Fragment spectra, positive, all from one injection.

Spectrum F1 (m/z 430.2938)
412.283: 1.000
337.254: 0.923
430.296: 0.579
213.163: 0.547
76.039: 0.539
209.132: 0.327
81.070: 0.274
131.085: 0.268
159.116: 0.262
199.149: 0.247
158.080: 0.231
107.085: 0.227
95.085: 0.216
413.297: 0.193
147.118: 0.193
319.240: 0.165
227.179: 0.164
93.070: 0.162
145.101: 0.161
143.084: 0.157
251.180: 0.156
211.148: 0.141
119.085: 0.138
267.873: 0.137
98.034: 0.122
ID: Tentatively glycocholic acid, CC(CCC(=O)NCC(=O)O)C1CCC2C3C(O)CC4CC(O)CCC4(C)C3CC(O)C12C (C26H43NO6, [M+H-2H2O]+). Likely class: Steroids and steroid derivatives. RT 4.5 min.
Assigned peaks: m/z 430.296 precursor; m/z 412.283 C26H38NO3+ loss of H2O; m/z 251.180 C19H23+; m/z 227.179 C17H23+; m/z 213.163 C16H21+; m/z 211.148 C16H19+; m/z 209.132 C16H17+; m/z 199.149 C15H19+; m/z 159.116 C12H15+; m/z 158.080 C7H12NO3+; m/z 145.101 C11H13+; m/z 131.085 C10H11+; m/z 119.085 C9H11+; m/z 107.085 C8H11+; m/z 95.085 C7H11+; m/z 93.070 C7H9+; m/z 81.070 C6H9+; m/z 76.039 C2H6NO2+
Possible structures for C26H43NO6 [M+H-2H2O]+ (probability): glycocholic acid, CC(CCC(=O)NCC(=O)O)C1CCC2C3C(O)CC4CC(O)CCC4(C)C3CC(O)C12C (53%); CC(CCC(=O)NCC(=O)O)C1CCC2C3(O)CCC4CC(O)CCC4(C)C3CC(O)C12C (7%); not listed (40%)

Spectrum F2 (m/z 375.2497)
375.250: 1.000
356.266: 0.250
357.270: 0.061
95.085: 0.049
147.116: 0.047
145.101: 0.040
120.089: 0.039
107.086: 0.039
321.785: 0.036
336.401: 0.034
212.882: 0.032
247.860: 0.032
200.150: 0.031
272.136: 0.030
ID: Tentative composition C21H36NaO4+. This ion alone may not settle the call. RT 4.9 min.

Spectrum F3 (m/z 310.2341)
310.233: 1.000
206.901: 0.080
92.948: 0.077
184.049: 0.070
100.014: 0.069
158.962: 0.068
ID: Composition C16H33NNaO3+; not identified further. This ion alone may not settle the call. RT 5.1 min.

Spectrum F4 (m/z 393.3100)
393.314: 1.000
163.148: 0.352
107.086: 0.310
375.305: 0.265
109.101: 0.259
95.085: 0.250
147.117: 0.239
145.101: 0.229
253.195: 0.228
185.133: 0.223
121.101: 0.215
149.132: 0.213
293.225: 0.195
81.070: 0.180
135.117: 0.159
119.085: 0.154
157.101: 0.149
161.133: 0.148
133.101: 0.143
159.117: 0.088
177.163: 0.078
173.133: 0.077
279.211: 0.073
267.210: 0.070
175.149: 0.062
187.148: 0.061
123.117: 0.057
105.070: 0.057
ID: Small ions: 173.133 C13H17+, 163.148 C12H19+, 161.133 C12H17+, 159.117 C12H15+, 157.101 C12H13+, 149.132 C11H17+, 147.117 C11H15+, 145.101 C11H13+, 135.117 C10H15+, 133.101 C10H13+, 123.117 C9H15+, 121.101 C9H13+, 119.085 C9H11+, 109.101 C8H13+, 107.086 C8H11+, 105.070 C8H9+, 95.085 C7H11+, 81.070 C6H9+. RT 6.1 min.

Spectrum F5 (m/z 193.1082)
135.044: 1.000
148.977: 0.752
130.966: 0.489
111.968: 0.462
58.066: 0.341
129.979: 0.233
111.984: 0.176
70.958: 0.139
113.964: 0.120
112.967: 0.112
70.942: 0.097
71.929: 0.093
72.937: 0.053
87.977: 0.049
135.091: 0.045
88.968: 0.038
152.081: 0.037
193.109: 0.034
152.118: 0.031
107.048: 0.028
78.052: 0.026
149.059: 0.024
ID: Tentative composition C9H13N4O+. This ion alone may not settle the call. Some main peaks are unassigned, so the spectrum may be mixed. RT 9.0 min.

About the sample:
Organism or sample type: Rattus
Acquired on: Q Exactive
Preparation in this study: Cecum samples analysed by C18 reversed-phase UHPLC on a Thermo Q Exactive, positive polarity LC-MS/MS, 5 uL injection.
Material: cecum
Method: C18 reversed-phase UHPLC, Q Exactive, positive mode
Dataset: SEED - Rat Cecum
Repository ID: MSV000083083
